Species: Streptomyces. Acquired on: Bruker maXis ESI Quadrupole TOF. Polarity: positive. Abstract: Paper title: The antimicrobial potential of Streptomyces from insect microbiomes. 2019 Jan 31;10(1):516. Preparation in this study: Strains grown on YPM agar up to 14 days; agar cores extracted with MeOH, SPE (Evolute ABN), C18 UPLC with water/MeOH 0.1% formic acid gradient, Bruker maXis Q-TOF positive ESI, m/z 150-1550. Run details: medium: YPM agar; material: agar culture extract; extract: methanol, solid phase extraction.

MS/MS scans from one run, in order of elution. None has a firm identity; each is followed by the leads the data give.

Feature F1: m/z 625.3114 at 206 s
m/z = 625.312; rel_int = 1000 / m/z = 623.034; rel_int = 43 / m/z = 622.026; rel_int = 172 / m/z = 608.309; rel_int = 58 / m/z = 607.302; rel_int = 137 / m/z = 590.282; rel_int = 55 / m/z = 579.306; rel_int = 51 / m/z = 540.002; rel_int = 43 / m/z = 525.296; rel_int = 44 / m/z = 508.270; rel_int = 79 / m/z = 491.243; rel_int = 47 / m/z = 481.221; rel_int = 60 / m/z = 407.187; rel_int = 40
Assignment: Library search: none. No confident formula. Precursor loses H2O to 607.302, H2O + NH3 to 590.282, CH2O2 to 579.306.

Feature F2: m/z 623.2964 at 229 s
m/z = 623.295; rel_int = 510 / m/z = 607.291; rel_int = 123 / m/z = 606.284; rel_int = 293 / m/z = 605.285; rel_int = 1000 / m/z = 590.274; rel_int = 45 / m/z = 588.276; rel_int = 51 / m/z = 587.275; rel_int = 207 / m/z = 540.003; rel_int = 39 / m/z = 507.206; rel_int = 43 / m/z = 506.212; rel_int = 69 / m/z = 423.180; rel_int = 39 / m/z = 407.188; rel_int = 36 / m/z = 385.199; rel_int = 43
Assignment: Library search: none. No confident formula. Precursor loses H2O to 605.285, 2 H2O to 587.275.

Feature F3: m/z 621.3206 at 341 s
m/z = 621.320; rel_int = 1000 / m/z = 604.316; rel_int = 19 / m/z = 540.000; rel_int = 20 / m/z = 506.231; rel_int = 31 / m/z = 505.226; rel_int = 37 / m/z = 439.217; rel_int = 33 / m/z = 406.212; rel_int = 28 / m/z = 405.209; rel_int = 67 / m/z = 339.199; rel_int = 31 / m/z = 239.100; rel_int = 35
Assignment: Likely formula C27H46N6O9 ([M+Na]+, ion C27H46N6NaO9+). A better scan would help confirm this. Estimated probability 0.76.
Ranked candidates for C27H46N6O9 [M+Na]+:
- O=C1C=CC(=O)N(O)CCCCCNC(=O)CCC(=O)N(O)CCCCCNC(=O)CCC(=O)N(O)CCCCCN1 (in silico) (0.13)
- other (0.87)

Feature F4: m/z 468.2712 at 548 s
m/z = 468.271; rel_int = 1000; ion = C26H39NNaO5+ (precursor) / m/z = 394.238; rel_int = 52 / m/z = 393.238; rel_int = 51; ion = C24H34NaO3+ (loss of C2H5NO2)
Assignment: Ion formula probably C26H39NNaO5+. Another ion of the same compound would help confirm this. Estimated probability 0.58.

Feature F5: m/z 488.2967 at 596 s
m/z = 488.297; rel_int = 1000; ion = C26H43NNaO6+ (precursor) / m/z = 471.290; rel_int = 46 / m/z = 470.287; rel_int = 113; ion = C26H41NNaO5+ (loss of H2O) / m/z = 452.279; rel_int = 13 / m/z = 415.273; rel_int = 8 / m/z = 414.268; rel_int = 27 / m/z = 413.265; rel_int = 108; ion = C24H38NaO4+ (loss of C2H5NO2)
Assignment: Likely glycocholic acid, CC(CCC(=O)NCC(=O)O)C1CCC2C3C(O)CC4CC(O)CCC4(C)C3CC(O)C12C or a close isomer (C26H43NO6, [M+Na]+). Class: Steroids and steroid derivatives. Estimated probability 0.81.
Ranked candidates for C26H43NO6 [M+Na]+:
- glycocholic acid, CC(CCC(=O)NCC(=O)O)C1CCC2C3C(O)CC4CC(O)CCC4(C)C3CC(O)C12C (0.39)
- CC(CCC(=O)NCC(=O)O)C1CCC2C3CC(O)C4CC(O)CCC4(C)C3CC(O)C12C (0.11)
- CC(CCC(=O)NCC(=O)O)C1CCC2C3(O)CCC4CC(O)CCC4(C)C3CC(O)C12C (0.05)
- other (0.45)

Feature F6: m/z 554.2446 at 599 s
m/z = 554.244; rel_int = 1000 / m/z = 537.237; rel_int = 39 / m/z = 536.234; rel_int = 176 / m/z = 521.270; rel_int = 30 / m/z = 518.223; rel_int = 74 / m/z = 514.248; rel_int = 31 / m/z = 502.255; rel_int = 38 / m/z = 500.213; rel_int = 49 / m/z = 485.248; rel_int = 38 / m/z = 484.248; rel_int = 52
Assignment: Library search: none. Candidate ion formulas, none certain: C23H40NO14+ (score 0.65, explains 92%); C31H35F3N3OS+ (score 0.34, explains 100%). If right, neutral C23H39NO14, [M+H]+. Assuming C23H40NO14+: main product ions: 536.234 C23H38NO13+, 518.223 C23H36NO12+, 500.213 C23H34NO11+. Precursor loses H2O to 536.234, 2 H2O to 518.223, 3 H2O to 500.213.

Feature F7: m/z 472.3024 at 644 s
m/z = 472.302; rel_int = 1000; ion = C26H43NNaO5+ (precursor) / m/z = 455.295; rel_int = 51 / m/z = 454.293; rel_int = 110; ion = C26H41NNaO4+ (loss of H2O) / m/z = 399.279; rel_int = 13 / m/z = 398.274; rel_int = 48 / m/z = 397.271; rel_int = 131; ion = C24H38NaO3+ (loss of C2H5NO2)
Assignment: [M+Na]+ of C26H43NO5; best candidate, uncertain: glycodeoxycholic acid, CC(CCC(=O)NCC(=O)O)C1CCC2C3CCC4CC(O)CCC4(C)C3CC(O)C12C. Class: Steroids and steroid derivatives. Estimated probability 0.68.
Ranked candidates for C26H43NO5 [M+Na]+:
- glycodeoxycholic acid, CC(CCC(=O)NCC(=O)O)C1CCC2C3CCC4CC(O)CCC4(C)C3CC(O)C12C (0.68)
- Glycoursodeoxycholic acid, CC(CCC(=O)NCC(=O)O)C1CCC2C3C(O)CC4CC(O)CCC4(C)C3CCC12C (0.04)
- Glycohyodeoxycholic acid, CC(CCC(=O)NCC(=O)O)C1CCC2C3CC(O)C4CC(O)CCC4(C)C3CCC12C (0.04)
- other (0.24)

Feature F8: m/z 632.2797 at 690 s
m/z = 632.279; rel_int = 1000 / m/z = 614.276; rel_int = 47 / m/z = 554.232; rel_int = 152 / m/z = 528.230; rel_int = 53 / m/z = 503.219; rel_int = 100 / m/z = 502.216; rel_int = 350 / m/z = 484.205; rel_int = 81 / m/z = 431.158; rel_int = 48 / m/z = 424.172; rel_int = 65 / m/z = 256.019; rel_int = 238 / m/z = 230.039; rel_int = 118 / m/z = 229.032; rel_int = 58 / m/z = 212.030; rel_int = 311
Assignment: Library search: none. No confident formula. Precursor loses H2O to 614.276, C6H6 to 554.232.

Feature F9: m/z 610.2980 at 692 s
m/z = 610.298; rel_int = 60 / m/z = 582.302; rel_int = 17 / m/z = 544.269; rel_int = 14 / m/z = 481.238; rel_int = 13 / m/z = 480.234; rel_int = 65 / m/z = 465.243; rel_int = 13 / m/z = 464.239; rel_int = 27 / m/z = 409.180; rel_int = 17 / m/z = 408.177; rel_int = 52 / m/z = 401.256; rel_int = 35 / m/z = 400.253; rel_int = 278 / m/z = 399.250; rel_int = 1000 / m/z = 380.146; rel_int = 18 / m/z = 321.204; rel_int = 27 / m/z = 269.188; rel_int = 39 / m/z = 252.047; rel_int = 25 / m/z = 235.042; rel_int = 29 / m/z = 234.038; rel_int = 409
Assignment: Likely alpha-Lipomycin, CC(C=CC=CC=CC=CC(O)=C1C(=O)C(CCC(=O)O)N(C)C1=O)=CC(C)C(OC1CC(O)C(O)C(C)O1)C(C)C (C32H45NO9, [M+Na]+). Class: Organooxygen compounds. Estimated probability 0.82.
Ranked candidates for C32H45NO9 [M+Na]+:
- alpha-Lipomycin, CC(C=CC=CC=CC=CC(O)=C1C(=O)C(CCC(=O)O)N(C)C1=O)=CC(C)C(OC1CC(O)C(O)C(C)O1)C(C)C (0.82)
- other (0.18)

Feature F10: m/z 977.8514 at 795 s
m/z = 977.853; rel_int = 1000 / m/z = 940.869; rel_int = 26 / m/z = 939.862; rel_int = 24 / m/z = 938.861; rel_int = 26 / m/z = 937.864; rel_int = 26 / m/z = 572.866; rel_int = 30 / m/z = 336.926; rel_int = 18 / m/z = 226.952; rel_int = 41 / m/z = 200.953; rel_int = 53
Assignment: Reads as siloxane background ion. A better scan would help confirm this. Estimated probability 0.93.

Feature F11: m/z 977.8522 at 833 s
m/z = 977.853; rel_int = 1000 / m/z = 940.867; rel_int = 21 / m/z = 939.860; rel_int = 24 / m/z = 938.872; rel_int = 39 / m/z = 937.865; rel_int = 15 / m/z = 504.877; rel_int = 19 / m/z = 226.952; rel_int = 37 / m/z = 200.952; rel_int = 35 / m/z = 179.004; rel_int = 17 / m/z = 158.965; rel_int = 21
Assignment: Reads as siloxane background ion. A better scan would help confirm this. Estimated probability 0.93.

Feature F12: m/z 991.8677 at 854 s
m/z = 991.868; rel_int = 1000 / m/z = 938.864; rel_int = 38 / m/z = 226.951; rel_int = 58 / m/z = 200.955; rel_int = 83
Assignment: Reads as siloxane background ion. A better scan would help confirm this. Estimated probability 0.93.

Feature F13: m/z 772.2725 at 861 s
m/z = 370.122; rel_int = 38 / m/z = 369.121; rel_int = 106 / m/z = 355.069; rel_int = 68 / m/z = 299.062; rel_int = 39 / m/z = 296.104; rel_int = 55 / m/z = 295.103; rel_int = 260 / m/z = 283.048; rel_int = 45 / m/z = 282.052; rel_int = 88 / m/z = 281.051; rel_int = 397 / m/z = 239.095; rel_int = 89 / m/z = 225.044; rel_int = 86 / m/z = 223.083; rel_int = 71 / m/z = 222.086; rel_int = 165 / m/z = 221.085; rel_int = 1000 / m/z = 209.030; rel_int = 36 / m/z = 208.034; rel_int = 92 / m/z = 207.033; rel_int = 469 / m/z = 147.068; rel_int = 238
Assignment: Reads as siloxane background ion. Estimated probability 0.95.

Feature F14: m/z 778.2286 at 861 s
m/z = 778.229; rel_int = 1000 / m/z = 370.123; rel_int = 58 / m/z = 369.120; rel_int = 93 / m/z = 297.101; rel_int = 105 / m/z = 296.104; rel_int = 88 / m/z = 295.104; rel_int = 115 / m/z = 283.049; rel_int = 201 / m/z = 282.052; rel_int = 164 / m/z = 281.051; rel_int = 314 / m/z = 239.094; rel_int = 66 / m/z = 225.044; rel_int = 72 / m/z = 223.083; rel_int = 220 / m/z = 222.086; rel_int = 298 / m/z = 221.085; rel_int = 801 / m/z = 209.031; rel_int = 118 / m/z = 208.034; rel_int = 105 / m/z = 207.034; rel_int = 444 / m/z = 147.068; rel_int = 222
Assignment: Reads as siloxane background ion. Estimated probability 0.95.

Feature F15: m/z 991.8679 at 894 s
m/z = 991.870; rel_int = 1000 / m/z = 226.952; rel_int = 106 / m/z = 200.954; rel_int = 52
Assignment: Reads as siloxane background ion. A better scan would help confirm this. Estimated probability 0.93.

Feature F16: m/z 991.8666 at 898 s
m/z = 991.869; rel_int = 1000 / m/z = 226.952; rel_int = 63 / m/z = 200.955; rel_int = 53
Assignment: Reads as siloxane background ion. A better scan would help confirm this. Estimated probability 0.93.

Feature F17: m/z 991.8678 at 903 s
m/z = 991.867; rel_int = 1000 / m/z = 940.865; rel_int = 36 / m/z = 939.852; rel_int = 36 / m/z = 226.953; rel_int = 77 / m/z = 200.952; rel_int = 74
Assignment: Reads as siloxane background ion. A better scan would help confirm this. Estimated probability 0.93.

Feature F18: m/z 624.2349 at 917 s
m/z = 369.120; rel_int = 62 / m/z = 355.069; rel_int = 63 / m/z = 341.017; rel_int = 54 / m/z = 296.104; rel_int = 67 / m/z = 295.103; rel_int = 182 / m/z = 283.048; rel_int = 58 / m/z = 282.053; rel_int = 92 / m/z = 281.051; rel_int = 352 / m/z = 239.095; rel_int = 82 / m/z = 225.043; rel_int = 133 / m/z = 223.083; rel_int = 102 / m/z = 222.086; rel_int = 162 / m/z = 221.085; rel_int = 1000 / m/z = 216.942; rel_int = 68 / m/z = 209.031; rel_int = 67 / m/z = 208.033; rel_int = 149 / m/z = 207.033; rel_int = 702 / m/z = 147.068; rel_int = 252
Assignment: Reads as siloxane background ion. Estimated probability 0.95.

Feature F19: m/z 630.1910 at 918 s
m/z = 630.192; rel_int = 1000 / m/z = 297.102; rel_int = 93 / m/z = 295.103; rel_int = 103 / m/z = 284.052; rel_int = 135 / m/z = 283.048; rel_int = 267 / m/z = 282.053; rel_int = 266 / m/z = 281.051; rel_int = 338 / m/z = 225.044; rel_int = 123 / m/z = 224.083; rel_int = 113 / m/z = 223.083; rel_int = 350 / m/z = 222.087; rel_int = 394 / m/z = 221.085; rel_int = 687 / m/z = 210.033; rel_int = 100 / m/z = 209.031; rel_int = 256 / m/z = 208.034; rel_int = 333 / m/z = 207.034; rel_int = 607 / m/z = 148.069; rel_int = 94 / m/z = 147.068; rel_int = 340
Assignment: Reads as siloxane background ion. Estimated probability 0.95.

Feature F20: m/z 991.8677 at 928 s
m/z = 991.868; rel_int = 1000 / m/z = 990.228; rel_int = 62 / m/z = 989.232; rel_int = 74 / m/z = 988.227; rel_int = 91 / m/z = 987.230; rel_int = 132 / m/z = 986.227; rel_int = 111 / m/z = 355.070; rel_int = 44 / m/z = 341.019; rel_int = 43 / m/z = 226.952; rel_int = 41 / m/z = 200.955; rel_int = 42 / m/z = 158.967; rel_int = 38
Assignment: Reads as siloxane background ion. A better scan would help confirm this. Estimated probability 0.93.
